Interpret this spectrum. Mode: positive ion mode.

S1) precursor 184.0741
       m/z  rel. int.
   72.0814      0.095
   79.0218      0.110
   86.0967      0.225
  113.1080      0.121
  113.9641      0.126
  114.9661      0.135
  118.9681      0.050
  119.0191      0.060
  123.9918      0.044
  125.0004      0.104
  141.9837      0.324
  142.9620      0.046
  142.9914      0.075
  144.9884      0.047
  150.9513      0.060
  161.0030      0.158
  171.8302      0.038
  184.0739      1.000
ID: Best ion formula, uncertain: C5H15NO4P+. A better scan would help confirm this. RT = 41 s

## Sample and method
Mass spectrometer: Q Exactive
Run details: setting: anaerobic; extract: methanol-water 1:1; run type: medium control; method: reverse phase C18, positive mode, Q Exactive; medium: PBS 1x enriched with chemical compounds; time: 120 h
Study: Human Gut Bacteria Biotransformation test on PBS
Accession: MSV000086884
